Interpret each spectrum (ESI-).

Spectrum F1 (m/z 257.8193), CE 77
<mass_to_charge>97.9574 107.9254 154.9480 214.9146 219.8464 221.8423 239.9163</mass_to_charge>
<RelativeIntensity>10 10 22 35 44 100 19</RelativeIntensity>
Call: Reads as inorganic or metal-containing ion. (p = 0.65). RT = 467 s

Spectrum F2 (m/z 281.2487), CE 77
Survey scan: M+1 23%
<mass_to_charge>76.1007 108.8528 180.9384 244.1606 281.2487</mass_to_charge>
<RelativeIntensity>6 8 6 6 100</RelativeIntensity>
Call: Ion formula C18H33O2-; adduct and structure open. RT = 467 s

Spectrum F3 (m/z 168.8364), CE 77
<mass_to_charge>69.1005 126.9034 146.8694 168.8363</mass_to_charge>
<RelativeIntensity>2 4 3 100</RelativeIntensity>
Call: Reads as inorganic or metal-containing ion. This scan alone may not settle the call. (p = 0.78). RT = 468 s

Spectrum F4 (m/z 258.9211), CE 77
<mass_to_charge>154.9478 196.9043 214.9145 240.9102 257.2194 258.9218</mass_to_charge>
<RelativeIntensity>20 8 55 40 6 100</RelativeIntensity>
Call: Reads as inorganic or metal-containing ion. (p = 0.80). RT = 468 s

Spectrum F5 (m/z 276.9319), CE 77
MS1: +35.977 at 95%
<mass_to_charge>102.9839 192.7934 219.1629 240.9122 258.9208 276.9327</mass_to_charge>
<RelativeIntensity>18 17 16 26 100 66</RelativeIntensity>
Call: Reads as inorganic or metal-containing ion. (p = 0.65). RT = 469 s

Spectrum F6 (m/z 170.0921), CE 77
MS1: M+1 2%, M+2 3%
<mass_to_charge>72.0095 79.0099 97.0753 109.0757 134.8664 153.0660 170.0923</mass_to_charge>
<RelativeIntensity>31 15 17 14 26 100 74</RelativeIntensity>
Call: Precursor loses NH3 to 153.0660. No confident formula. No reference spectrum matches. RT = 469 s

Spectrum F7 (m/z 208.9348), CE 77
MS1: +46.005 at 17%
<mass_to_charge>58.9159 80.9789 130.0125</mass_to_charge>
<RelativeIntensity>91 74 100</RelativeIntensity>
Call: Reads as inorganic or metal-containing ion. This scan alone may not settle the call. (p = 0.78). RT = 469 s

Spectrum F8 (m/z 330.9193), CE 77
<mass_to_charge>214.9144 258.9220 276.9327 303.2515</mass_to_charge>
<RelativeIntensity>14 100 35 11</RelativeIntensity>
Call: Reads as inorganic or metal-containing ion. (p = 0.80). RT = 469 s

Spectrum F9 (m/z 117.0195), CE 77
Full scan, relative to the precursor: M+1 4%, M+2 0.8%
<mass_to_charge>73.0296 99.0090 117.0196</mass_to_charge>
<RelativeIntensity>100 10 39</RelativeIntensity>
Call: Tentatively Succinic acid, O=C(O)CCC(=O)O or a related isomer (C4H6O4, [M-H]-). (p = 0.62). RT = 470 s.
Candidates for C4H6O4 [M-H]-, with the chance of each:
  47% Succinic acid, O=C(O)CCC(=O)O
  53% not listed
Peak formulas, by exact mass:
  117.0196 = C4H5O4- (precursor)
  99.0090 = C4H3O3- loss of H2O
  73.0296 = C3H5O2- loss of CO2

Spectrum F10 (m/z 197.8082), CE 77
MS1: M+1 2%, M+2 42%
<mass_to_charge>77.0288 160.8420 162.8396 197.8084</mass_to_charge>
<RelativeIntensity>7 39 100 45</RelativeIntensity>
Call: Reads as inorganic or metal-containing ion. This scan alone may not settle the call. (p = 0.78). RT = 470 s

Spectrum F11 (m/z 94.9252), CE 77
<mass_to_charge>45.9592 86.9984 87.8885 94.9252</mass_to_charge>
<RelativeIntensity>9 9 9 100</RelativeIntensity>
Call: Reads as inorganic or metal-containing ion. This scan alone may not settle the call. (p = 0.78). RT = 470 s

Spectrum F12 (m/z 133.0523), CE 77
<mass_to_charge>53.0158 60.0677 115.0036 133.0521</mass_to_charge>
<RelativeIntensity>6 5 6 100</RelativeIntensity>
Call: Best ion formula, uncertain: C6H5N4-. The spectrum may be mixed. RT = 470 s

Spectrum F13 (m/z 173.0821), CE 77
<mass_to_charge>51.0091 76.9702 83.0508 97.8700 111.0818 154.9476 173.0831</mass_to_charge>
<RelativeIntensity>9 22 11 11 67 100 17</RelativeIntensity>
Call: Likely formula C8H14O4 ([M-H]-, ion C8H13O4-). The spectrum may be mixed. RT = 470 s

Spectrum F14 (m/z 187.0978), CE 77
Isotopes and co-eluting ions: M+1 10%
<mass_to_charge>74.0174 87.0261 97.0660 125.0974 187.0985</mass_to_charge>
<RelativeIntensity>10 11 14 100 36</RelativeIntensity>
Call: [M-H]- of C9H16O4; best candidate, uncertain: Azelaic acid, O=C(O)CCCCCCCC(=O)O. (p = 0.53). RT = 470 s.
Candidates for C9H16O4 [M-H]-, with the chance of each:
  53% Azelaic acid, O=C(O)CCCCCCCC(=O)O
  47% not listed
Peak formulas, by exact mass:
  187.0985 = C9H15O4- (precursor)
  125.0974 = C8H13O- loss of CH2O3
  97.0660 = C6H9O- loss of C3H6O3

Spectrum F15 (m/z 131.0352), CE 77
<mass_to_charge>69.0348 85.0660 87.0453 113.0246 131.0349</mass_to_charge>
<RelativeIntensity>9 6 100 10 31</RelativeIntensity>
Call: [M-H]- of C5H8O4; best candidate, uncertain: Glutaric acid, O=C(O)CCCC(=O)O. (p = 0.53) The spectrum may be mixed. RT = 471 s.
Candidates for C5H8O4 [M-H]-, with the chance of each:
  53% Glutaric acid, O=C(O)CCCC(=O)O
  4% Methylsuccinic acid, CC(CC(=O)O)C(=O)O
  3% 2-hydroxy-2-methyl-3-oxobutanoic acid, CC(=O)C(C)(O)C(=O)O
  40% not listed
Peak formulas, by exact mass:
  131.0349 = C5H7O4- (precursor)
  113.0246 = C5H5O3- loss of H2O
  87.0453 = C4H7O2- loss of CO2
  69.0348 = C4H5O- loss of CH2O3

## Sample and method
Mass spectrometer: Thermo Orbitrap Exploris 240
Run type: pooled QC
Sample: material: Bacterial cells
Project: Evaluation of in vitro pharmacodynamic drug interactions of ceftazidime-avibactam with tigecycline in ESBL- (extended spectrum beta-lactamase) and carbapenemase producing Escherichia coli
